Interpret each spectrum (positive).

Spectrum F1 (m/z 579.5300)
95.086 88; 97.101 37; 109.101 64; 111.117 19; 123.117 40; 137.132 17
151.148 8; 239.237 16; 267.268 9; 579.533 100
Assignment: Tentative composition C37H71O4+. Elutes at 4226 s.
Peaks: 579.533 precursor; 267.268 C18H35O+; 239.237 C16H31O+; 151.148 C11H19+; 137.132 C10H17+; 123.117 C9H15+; 111.117 C8H15+; 109.101 C8H13+; 97.101 C7H13+; 95.086 C7H11+

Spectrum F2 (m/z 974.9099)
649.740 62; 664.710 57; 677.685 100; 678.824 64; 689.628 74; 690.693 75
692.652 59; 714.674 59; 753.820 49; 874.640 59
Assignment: Tentative composition C62H120NO6+. Elutes at 4212 s.

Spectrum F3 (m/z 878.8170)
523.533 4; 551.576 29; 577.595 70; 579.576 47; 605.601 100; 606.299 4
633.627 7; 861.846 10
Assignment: Tentative composition C55H108NO6+. Elutes at 4209 s.

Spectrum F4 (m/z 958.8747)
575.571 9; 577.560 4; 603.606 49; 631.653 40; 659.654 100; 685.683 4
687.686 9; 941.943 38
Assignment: Tentative composition C61H116NO6+. A better scan would help confirm this. Elutes at 4263 s.
Peaks: 685.683 C47H89O2+; 603.606 C41H79O2+

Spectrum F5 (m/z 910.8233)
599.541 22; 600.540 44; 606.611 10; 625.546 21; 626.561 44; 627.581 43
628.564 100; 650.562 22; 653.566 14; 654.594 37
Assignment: Tentative composition C59H108NO5+. A better scan would help confirm this. Elutes at 4202 s.
Peaks: 654.594 C44H78O3+•; 650.562 C44H74O3+•; 628.564 C41H74NO3+; 626.561 C42H74O3+•; 606.611 C44H78+•; 599.541 C40H71O3+

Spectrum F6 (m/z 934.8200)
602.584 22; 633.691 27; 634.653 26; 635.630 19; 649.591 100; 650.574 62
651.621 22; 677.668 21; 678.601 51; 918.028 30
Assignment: Tentative composition C61H108NO5+. Elutes at 4190 s.
Peaks: 678.601 C42H80NO5+; 650.574 C40H76NO5+; 649.591 C45H77O2+; 635.630 C42H83O3+; 633.691 C44H89O+; 602.584 C40H76NO2+

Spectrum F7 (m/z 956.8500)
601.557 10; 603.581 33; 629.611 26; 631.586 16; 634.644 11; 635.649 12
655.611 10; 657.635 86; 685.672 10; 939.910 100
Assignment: Tentative composition C61H112NO6+. The selected precursor is its M+2 isotope peak. Elutes at 4197 s.

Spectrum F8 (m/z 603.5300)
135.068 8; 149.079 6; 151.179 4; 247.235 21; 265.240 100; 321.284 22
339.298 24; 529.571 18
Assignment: Ion formula C39H71O4+; adduct and structure open. A better scan would help confirm this. Much of the strong signal is not assigned to this ion. Elutes at 4204 s.

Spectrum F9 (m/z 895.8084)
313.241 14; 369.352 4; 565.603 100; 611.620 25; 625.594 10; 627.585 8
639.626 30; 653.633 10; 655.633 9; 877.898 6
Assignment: Ion formula C59H107O5+; adduct and structure open. A better scan would help confirm this. Much of the strong signal is not assigned to this ion. Elutes at 4256 s.

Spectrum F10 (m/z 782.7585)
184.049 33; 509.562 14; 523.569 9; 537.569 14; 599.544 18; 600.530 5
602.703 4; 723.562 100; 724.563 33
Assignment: Tentative composition C49H100NO5+. Much of the strong signal is not assigned to this ion. Elutes at 4218 s.

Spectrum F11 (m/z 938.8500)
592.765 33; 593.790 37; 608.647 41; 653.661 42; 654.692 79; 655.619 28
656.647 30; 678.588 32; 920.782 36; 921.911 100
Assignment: Tentative composition C61H112NO5+. Another ion of the same compound would help confirm this. Elutes at 4210 s.

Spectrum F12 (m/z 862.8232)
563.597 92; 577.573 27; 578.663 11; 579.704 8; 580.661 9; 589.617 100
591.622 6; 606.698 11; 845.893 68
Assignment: Tentative composition C55H108NO5+. A better scan would help confirm this. Elutes at 4245 s.

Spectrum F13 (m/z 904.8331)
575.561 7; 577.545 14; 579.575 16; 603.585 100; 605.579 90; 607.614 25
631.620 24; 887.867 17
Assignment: Tentative composition C57H110NO6+. A better scan would help confirm this. Elutes at 4246 s.

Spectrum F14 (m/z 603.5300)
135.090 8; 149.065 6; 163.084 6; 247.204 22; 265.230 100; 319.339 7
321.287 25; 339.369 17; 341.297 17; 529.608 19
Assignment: Ion formula C39H71O4+; adduct and structure open. A better scan would help confirm this. Much of the strong signal is not assigned to this ion. Elutes at 4265 s.

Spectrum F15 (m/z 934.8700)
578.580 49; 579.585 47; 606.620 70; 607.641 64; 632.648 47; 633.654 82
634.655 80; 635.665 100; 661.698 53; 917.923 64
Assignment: Tentative composition C59H114NO6+. The selected precursor is its M+2 isotope peak. Elutes at 4275 s.

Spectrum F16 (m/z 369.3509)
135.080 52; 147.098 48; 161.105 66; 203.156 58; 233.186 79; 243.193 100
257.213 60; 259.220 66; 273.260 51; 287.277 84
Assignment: Ion formula C27H45+; adduct and structure open. A better scan would help confirm this. Much of the strong signal is not assigned to this ion. Elutes at 4240 s.

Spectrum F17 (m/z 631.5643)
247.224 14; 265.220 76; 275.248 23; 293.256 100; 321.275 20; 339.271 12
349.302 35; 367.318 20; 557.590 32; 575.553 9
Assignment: Ion formula C41H75O4+; adduct and structure open. A better scan would help confirm this. Much of the strong signal is not assigned to this ion. Elutes at 4203 s.

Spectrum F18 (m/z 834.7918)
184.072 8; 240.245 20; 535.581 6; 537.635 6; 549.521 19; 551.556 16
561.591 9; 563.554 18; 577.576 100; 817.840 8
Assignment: Tentative composition C53H104NO5+. A better scan would help confirm this. Elutes at 4250 s.
Peaks: 549.521 C36H69O3+; 535.581 C37H75O+

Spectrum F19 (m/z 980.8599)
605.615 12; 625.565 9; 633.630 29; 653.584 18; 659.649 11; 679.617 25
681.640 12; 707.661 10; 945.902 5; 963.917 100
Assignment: Tentative composition C63H114NO6+. A better scan would help confirm this. Elutes at 4191 s.

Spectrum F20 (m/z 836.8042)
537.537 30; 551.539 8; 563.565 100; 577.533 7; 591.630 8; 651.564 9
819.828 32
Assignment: Tentative composition C53H106NO5+. Elutes at 4262 s.
Peaks: 551.539 C36H71O3+

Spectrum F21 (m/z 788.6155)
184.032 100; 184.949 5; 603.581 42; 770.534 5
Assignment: A weak lead: PC 36:1, C44H86NO8P, [M+H]+. A better scan would help confirm this. Elutes at 4223 s.
Peaks: 603.581 C37H80O3P+

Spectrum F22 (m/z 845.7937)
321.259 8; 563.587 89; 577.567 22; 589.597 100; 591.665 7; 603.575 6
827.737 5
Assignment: Tentative composition C55H105O5+. A better scan would help confirm this. Elutes at 4260 s.

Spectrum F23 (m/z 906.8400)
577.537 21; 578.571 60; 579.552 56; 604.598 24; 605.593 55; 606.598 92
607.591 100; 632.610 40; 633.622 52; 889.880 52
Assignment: Ion formula C57H110NO6+; adduct and structure open. The selected precursor is its M+2 isotope peak. Elutes at 4195 s.

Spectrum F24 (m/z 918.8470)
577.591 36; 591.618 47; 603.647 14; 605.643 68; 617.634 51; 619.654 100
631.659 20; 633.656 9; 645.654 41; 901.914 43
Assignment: Tentative composition C58H112NO6+. Elutes at 4238 s.

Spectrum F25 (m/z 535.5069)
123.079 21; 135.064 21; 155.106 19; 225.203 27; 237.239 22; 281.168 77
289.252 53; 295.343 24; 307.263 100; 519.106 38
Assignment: No confident match or formula. Elutes at 4194 s.

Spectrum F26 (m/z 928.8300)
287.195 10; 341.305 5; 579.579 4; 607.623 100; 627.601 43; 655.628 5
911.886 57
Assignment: Tentative composition C59H110NO6+. Elutes at 4216 s.

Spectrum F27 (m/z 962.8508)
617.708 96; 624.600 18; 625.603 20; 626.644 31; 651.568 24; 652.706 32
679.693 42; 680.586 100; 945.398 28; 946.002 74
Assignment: Tentative composition C63H112NO5+. Another ion of the same compound would help confirm this. Elutes at 4205 s.

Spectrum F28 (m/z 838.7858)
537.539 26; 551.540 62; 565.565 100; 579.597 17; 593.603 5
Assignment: Ion formula C52H104NO6+; adduct and structure open. Elutes at 4225 s.

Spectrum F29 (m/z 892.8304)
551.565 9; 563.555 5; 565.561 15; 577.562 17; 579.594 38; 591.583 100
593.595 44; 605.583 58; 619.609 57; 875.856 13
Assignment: Tentative composition C56H110NO6+. A better scan would help confirm this. Elutes at 4258 s.

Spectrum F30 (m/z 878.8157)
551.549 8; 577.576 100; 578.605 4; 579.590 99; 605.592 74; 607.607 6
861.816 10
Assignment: Tentative composition C55H108NO6+. A better scan would help confirm this. Elutes at 4270 s.

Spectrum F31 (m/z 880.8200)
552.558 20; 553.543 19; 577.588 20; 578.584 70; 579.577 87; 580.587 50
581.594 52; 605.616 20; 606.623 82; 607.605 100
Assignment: Tentative composition C55H108NO6+. The selected precursor is its M+2 isotope peak. Elutes at 4215 s.

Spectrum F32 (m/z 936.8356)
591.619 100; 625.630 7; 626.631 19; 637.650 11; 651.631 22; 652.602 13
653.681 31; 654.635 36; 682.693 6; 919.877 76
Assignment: Tentative composition C61H110NO5+. Elutes at 4214 s.

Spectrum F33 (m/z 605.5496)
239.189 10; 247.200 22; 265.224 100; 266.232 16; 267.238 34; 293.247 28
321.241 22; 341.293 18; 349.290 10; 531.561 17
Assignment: Tentative composition C39H73O4+. A better scan would help confirm this. Elutes at 4208 s.

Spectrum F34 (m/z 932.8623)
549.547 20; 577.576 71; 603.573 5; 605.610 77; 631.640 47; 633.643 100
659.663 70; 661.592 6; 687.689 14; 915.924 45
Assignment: Tentative composition C59H114NO6+. Elutes at 4268 s.
Peaks: 631.640 C43H83O2+; 603.573 C40H75O3+

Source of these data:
Organism: Homo sapiens
Mass spectrometer: LTQ Orbitrap Velos
Preparation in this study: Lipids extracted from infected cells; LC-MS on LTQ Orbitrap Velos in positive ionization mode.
Time: 36 h post-infection
Dose: MOI 5
Material: cells
Method: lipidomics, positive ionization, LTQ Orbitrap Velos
Treatment: icSARS-CoV infection
Strain: 2B4
Project: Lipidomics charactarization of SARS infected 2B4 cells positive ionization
